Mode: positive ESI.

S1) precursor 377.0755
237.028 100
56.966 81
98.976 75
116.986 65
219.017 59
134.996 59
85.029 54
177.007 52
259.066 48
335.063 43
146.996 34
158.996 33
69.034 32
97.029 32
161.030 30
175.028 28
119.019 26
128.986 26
Fragments with one fitting formula: 97.029 C5H5O2+, 85.029 C4H5O2+, 69.034 C4H5O+. CE 27.5.

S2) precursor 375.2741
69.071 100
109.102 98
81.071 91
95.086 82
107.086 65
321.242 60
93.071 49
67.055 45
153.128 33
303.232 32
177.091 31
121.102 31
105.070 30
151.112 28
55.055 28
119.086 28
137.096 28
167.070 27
Likely formula C20H38O6 ([M+H]+, ion C20H39O6+). Confidence 0.84. CE 27.5.
Annotated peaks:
  55.055 = C4H7+
  67.055 = C5H7+
  69.071 = C5H9+
  81.071 = C6H9+
  93.071 = C7H9+
  95.086 = C7H11+
  105.070 = C8H9+
  107.086 = C8H11+
  109.102 = C8H13+
  119.086 = C9H11+
  121.102 = C9H13+
  137.096 = C9H13O+
  151.112 = C10H15O+
  153.128 = C10H17O+
  167.070 = C9H11O3+
  177.091 = C11H13O2+
  303.232 = C20H31O2+
  321.242 = C20H33O3+

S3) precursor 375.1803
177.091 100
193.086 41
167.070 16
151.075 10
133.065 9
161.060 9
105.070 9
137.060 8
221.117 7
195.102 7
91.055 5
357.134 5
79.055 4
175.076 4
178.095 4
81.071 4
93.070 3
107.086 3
Likely formula C21H26O6 ([M+H]+, ion C21H27O6+). Confidence 0.78. CE 27.5.
Annotated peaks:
  79.055 = C6H7+
  91.055 = C7H7+
  105.070 = C8H9+
  133.065 = C9H9O+
  137.060 = C8H9O2+
  151.075 = C9H11O2+
  161.060 = C10H9O2+
  167.070 = C9H11O3+
  177.091 = C11H13O2+
  193.086 = C11H13O3+
  195.102 = C11H15O3+
  221.117 = C13H17O3+
Chance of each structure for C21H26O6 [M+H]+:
  Hexahydrocurcumin, COc1cc(CCC(=O)CC(O)CCc2ccc(O)c(OC)c2)ccc1O, p=5%
  CC=Cc1cc(OC)c(O)c(C(CO)Cc2cc(OC)c(O)c(OC)c2)c1, p=4%
  COc1cc(C2Oc3c(OC)cc(CCCO)cc3C2C)cc(OC)c1O (in silico), p=4%
  not listed, p=87%

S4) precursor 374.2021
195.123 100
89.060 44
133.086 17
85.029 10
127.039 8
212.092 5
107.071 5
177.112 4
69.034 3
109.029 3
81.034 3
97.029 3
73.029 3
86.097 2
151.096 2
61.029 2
Tentatively OCCOCCOCCOCCOC1OC(CO)C(O)C(O)C1O or a related isomer (C14H28O10, [M+NH4]+). Class: Organooxygen compounds. Confidence 0.67. CE 27.5.
Annotated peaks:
  85.029 = C4H5O2+
  89.060 = C4H9O2+
  107.071 = C4H11O3+
  127.039 = C6H7O3+
  133.086 = C6H13O3+
  195.123 = C8H19O5+
Chance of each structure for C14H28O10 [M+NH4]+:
  OCCOCCOCCOCCOC1OC(CO)C(O)C(O)C1O, p=67%
  not listed, p=33%

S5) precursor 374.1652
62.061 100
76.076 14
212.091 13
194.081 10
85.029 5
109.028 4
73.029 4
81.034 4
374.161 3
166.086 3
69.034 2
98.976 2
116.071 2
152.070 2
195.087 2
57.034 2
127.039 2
Fragments with one fitting formula: 85.029 C4H5O2+, 76.076 C3H10NO+. CE 27.5.

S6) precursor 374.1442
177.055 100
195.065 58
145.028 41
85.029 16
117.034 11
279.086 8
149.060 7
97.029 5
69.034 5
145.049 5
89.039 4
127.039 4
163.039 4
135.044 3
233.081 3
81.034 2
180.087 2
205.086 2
Tentatively COc1cc(C=CC(=O)O)ccc1OC1OC(CO)C(O)C(O)C1O or a related isomer (C16H20O9, [M+NH4]+). Class: Organooxygen compounds. Confidence 0.61. CE 27.5.
Annotated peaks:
  69.034 = C4H5O+
  85.029 = C4H5O2+
  89.039 = C7H5+
  97.029 = C5H5O2+
  117.034 = C8H5O+
  145.028 = C9H5O2+
  145.049 = C6H9O4+
  149.060 = C9H9O2+
  177.055 = C10H9O3+
  195.065 = C10H11O4+
  279.086 = C14H15O6+
Chance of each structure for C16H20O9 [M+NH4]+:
  COc1cc(C=CC(=O)O)ccc1OC1OC(CO)C(O)C(O)C1O, p=61%
  Feruloyl Hexoside, COc1cc(C=CC(=O)OC2OC(CO)C(O)C(O)C2O)ccc1O, p=12%
  not listed, p=27%

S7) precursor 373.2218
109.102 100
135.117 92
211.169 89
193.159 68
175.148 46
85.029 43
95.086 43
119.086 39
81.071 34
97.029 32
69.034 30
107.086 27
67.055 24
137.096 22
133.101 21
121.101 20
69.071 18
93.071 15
Likely formula C19H32O7 ([M+H]+, ion C19H33O7+). Class: Fatty Acyls. Confidence 0.94. CE 27.5.
Annotated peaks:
  67.055 = C5H7+
  69.034 = C4H5O+
  69.071 = C5H9+
  81.071 = C6H9+
  85.029 = C4H5O2+
  93.071 = C7H9+
  95.086 = C7H11+
  97.029 = C5H5O2+
  107.086 = C8H11+
  109.102 = C8H13+
  119.086 = C9H11+
  121.101 = C9H13+
  133.101 = C10H13+
  135.117 = C10H15+
  137.096 = C9H13O+
  175.148 = C13H19+
  193.159 = C13H21O+
  211.169 = C13H23O2+
Chance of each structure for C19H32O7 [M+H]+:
  CC1=CC(=O)CC(C)(C)C1CCC(C)OC1OC(CO)C(O)C(O)C1O, p=12%
  not listed, p=88%

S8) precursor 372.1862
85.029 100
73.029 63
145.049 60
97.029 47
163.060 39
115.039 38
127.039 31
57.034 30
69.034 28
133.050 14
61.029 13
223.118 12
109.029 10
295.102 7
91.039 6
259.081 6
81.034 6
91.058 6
Tentatively CCCOC1OC(COC2OCC(O)C(O)C2O)C(O)C(O)C1O or a related isomer (C14H26O10, [M+NH4]+). Class: Organooxygen compounds. Confidence 0.50. CE 27.5.
Annotated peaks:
  57.034 = C3H5O+
  61.029 = C2H5O2+
  69.034 = C4H5O+
  73.029 = C3H5O2+
  81.034 = C5H5O+
  85.029 = C4H5O2+
  91.039 = C3H7O3+
  97.029 = C5H5O2+
  109.029 = C6H5O2+
  115.039 = C5H7O3+
  127.039 = C6H7O3+
  133.050 = C5H9O4+
  145.049 = C6H9O4+
  163.060 = C6H11O5+
  223.118 = C9H19O6+
  259.081 = C11H15O7+
  295.102 = C11H19O9+
Chance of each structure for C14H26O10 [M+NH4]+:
  CCCOC1OC(COC2OCC(O)C(O)C2O)C(O)C(O)C1O, p=25%
  CC(C)OC1OC(COC2OCC(O)C(O)C2O)C(O)C(O)C1O, p=4%
  not listed, p=71%

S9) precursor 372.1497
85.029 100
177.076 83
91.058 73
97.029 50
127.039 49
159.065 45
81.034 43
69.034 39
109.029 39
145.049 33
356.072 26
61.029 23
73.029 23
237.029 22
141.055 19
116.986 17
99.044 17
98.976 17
Likely formula C13H22O11 ([M+NH4]+, ion C13H26NO11+). Confidence 0.88. CE 27.5.
Annotated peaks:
  61.029 = C2H5O2+
  69.034 = C4H5O+
  73.029 = C3H5O2+
  81.034 = C5H5O+
  85.029 = C4H5O2+
  97.029 = C5H5O2+
  99.044 = C5H7O2+
  109.029 = C6H5O2+
  127.039 = C6H7O3+
  141.055 = C7H9O3+
  145.049 = C6H9O4+
  159.065 = C7H11O4+
  177.076 = C7H13O5+

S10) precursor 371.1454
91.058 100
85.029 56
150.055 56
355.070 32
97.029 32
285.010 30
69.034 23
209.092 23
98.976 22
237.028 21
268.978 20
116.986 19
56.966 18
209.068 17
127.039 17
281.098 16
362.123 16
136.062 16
Fragments with one fitting formula: 136.062 C5H6N5+, 127.039 C6H7O3+, 97.029 C5H5O2+, 85.029 C4H5O2+. CE 27.5.

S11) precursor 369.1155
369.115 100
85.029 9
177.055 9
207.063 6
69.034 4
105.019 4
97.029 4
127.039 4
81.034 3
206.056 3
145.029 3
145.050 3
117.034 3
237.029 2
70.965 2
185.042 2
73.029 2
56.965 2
Tentative composition C15H22NaO9+. Confidence 0.82. CE 27.5.
Annotated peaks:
  69.034 = C4H5O+
  73.029 = C3H5O2+
  81.034 = C5H5O+
  85.029 = C4H5O2+
  97.029 = C5H5O2+
  105.019 = C3H5O4+
  117.034 = C8H5O+
  127.039 = C6H7O3+
  145.029 = C9H5O2+
  145.050 = C6H9O4+
  177.055 = C10H9O3+
  185.042 = C6H10NaO5+
  206.056 = C9H11NaO4+•
  207.063 = C9H12NaO4+
  369.115 = C15H22NaO9+ precursor

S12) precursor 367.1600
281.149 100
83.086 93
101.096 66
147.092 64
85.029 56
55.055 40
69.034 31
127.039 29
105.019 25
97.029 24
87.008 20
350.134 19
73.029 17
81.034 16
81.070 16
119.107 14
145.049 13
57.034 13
Likely formula C15H26O10 ([M+H]+, ion C15H27O10+). Class: Fatty Acyls. Confidence 0.93. CE 27.5.
Annotated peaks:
  55.055 = C4H7+
  57.034 = C3H5O+
  69.034 = C4H5O+
  73.029 = C3H5O2+
  81.034 = C5H5O+
  81.070 = C6H9+
  83.086 = C6H11+
  85.029 = C4H5O2+
  87.008 = C3H3O3+
  97.029 = C5H5O2+
  101.096 = C6H13O+
  105.019 = C3H5O4+
  119.107 = C6H15O2+
  127.039 = C6H7O3+
  145.049 = C6H9O4+

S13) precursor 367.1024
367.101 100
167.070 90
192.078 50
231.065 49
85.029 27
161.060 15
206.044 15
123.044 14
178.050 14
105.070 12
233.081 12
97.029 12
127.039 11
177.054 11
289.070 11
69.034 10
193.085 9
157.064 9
Tentative composition C17H19O9+. Confidence 0.63. CE 27.5.
Annotated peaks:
  69.034 = C4H5O+
  85.029 = C4H5O2+
  97.029 = C5H5O2+
  105.070 = C8H9+
  123.044 = C7H7O2+
  127.039 = C6H7O3+
  157.064 = C11H9O+
  161.060 = C10H9O2+
  167.070 = C9H11O3+
  177.054 = C10H9O3+
  192.078 = C11H12O3+•
  231.065 = C13H11O4+
  233.081 = C13H13O4+
  367.101 = C17H19O9+ precursor

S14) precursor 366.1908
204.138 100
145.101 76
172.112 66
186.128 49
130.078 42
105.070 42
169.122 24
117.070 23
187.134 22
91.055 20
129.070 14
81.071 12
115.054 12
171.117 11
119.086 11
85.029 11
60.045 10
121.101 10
Tentative composition C19H28NO6+. Confidence 0.78. CE 27.5.
Annotated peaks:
  60.045 = C2H6NO+
  81.071 = C6H9+
  85.029 = C4H5O2+
  91.055 = C7H7+
  105.070 = C8H9+
  115.054 = C9H7+
  117.070 = C9H9+
  119.086 = C9H11+
  121.101 = C9H13+
  129.070 = C10H9+
  130.078 = C10H10+•
  145.101 = C11H13+
  169.122 = C10H17O2+
  171.117 = C13H15+
  172.112 = C12H14N+
  186.128 = C13H16N+
  187.134 = C10H19O3+
  204.138 = C13H18NO+

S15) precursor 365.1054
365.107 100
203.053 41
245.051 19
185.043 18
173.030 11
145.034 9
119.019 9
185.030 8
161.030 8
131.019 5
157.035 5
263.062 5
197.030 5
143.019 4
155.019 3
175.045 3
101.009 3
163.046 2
Likely formula C12H22O11 ([M+Na]+, ion C12H22NaO11+). Confidence 0.72. CE 27.5.
Annotated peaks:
  143.019 = C2H7O7+
  155.019 = C3H7O7+
  157.035 = C3H9O7+
  173.030 = C3H9O8+
  185.030 = C4H9O8+
  185.043 = C6H10NaO5+
  197.030 = C5H9O8+
  203.053 = C6H12NaO6+
  245.051 = C6H13O10+
  263.062 = C6H15O11+
  365.107 = C12H22NaO11+ precursor

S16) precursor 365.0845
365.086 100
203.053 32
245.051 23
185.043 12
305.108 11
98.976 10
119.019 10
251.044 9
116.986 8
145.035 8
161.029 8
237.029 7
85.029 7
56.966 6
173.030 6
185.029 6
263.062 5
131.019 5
Fragments with one fitting formula: 85.029 C4H5O2+. CE 27.5.

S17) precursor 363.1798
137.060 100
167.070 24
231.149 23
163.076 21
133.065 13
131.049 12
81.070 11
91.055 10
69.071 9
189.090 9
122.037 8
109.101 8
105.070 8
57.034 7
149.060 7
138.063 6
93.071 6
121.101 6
Likely Secoisolariciresinol, COc1cc(CC(CO)C(CO)Cc2ccc(O)c(OC)c2)ccc1O or a close isomer (C20H26O6, [M+H]+). Confidence 0.71. CE 27.5.
Annotated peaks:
  57.034 = C3H5O+
  69.071 = C5H9+
  81.070 = C6H9+
  91.055 = C7H7+
  93.071 = C7H9+
  105.070 = C8H9+
  109.101 = C8H13+
  121.101 = C9H13+
  131.049 = C9H7O+
  133.065 = C9H9O+
  137.060 = C8H9O2+
  149.060 = C9H9O2+
  163.076 = C10H11O2+
  167.070 = C9H11O3+
  189.090 = C12H13O2+
Chance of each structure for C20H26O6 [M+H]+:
  Secoisolariciresinol, COc1cc(CC(CO)C(CO)Cc2ccc(O)c(OC)c2)ccc1O, p=25%
  not listed, p=75%

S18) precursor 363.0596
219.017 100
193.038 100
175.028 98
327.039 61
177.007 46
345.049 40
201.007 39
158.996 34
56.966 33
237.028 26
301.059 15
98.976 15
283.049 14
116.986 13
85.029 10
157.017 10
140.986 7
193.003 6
Losses from the precursor: H2O to 345.049, 2 H2O to 327.039, C6H10O5 to 201.007. Fragments with one fitting formula: 85.029 C4H5O2+. CE 27.5.

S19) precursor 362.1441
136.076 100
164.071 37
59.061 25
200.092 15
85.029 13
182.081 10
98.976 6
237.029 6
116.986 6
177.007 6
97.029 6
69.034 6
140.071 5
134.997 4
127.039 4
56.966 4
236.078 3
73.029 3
Likely formula C15H23NO9 ([M+H]+, ion C15H24NO9+). Confidence 0.78. CE 27.5.
Annotated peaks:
  69.034 = C4H5O+
  85.029 = C4H5O2+
  97.029 = C5H5O2+
  127.039 = C6H7O3+
  136.076 = C8H10NO+
  140.071 = C7H10NO2+
  164.071 = C9H10NO2+
  182.081 = C9H12NO3+
  200.092 = C9H14NO4+

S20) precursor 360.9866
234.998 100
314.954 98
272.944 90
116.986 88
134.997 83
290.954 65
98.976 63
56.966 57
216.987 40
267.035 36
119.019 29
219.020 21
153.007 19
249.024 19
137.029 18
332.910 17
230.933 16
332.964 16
No annotation. CE 27.5.

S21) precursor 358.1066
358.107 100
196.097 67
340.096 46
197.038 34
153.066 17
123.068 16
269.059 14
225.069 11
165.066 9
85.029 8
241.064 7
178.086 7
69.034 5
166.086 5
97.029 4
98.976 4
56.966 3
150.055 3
Likely formula C14H19N3O6S ([M+H]+, ion C14H20N3O6S+). Confidence 0.76. CE 27.5.
Annotated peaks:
  69.034 = C4H5O+
  85.029 = C4H5O2+
  97.029 = C5H5O2+
  98.976 = H3O4S+
  123.068 = C7H9NO+•
  150.055 = C8H8NO2+
  153.066 = C7H9N2O2+
  165.066 = C8H9N2O2+
  166.086 = C9H12NO2+
  178.086 = C10H12NO2+
  196.097 = C10H14NO3+
  197.038 = C8H9N2O2S+
  225.069 = C10H13N2O2S+
  241.064 = C10H13N2O3S+
  269.059 = C11H13N2O4S+
  340.096 = C14H18N3O5S+
  358.107 = C14H20N3O6S+ precursor

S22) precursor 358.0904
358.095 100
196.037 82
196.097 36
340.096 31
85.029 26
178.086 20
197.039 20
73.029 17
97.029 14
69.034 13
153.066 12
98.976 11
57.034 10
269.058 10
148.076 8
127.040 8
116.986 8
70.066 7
Losses from the precursor: C6H10O5 to 196.037. Fragments with one fitting formula: 153.066 C7H9N2O2+, 127.040 C6H7O3+, 97.029 C5H5O2+, 85.029 C4H5O2+. CE 27.5.

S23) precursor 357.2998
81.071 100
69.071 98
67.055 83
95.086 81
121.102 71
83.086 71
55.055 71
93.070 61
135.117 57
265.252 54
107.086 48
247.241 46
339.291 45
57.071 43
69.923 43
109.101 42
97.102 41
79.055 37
A weak lead: MG 18:1, C21H40O4, [M+H]+. Confidence 0.50. CE 27.5.
Annotated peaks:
  55.055 = C4H7+
  57.071 = C4H9+
  67.055 = C5H7+
  69.071 = C5H9+
  79.055 = C6H7+
  81.071 = C6H9+
  83.086 = C6H11+
  93.070 = C7H9+
  95.086 = C7H11+
  97.102 = C7H13+
  107.086 = C8H11+
  109.101 = C8H13+
  121.102 = C9H13+
  135.117 = C10H15+
  247.241 = C18H31+
  265.252 = C18H33O+
  339.291 = C21H39O3+

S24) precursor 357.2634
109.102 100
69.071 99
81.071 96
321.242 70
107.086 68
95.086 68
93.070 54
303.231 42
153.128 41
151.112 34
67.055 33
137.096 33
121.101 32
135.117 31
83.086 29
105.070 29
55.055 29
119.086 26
Likely formula C20H36O5 ([M+H]+, ion C20H37O5+). Confidence 0.82. CE 27.5.
Annotated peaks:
  55.055 = C4H7+
  67.055 = C5H7+
  69.071 = C5H9+
  81.071 = C6H9+
  83.086 = C6H11+
  93.070 = C7H9+
  95.086 = C7H11+
  105.070 = C8H9+
  107.086 = C8H11+
  109.102 = C8H13+
  119.086 = C9H11+
  121.101 = C9H13+
  135.117 = C10H15+
  137.096 = C9H13O+
  151.112 = C10H15O+
  153.128 = C10H17O+
  303.231 = C20H31O2+
  321.242 = C20H33O3+

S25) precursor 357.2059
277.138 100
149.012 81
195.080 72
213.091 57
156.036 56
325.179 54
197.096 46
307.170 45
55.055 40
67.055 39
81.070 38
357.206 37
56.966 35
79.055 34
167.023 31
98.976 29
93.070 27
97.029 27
Tentative composition C22H29O4+. Confidence 0.82. CE 27.5.
Annotated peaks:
  55.055 = C4H7+
  67.055 = C5H7+
  79.055 = C6H7+
  81.070 = C6H9+
  93.070 = C7H9+
  97.029 = C5H5O2+
  195.080 = C14H11O+
  197.096 = C14H13O+
  213.091 = C14H13O2+
  307.170 = C21H23O2+
  325.179 = C21H25O3+
  357.206 = C22H29O4+ precursor

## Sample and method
Study organism: Lespedeza thunbergii subsp. Formosa
MS platform: Q Exactive
Dataset: Reference metabolome of Lespedeza thunbergii subsp. Formosa, several tissues, redundant spectra removed
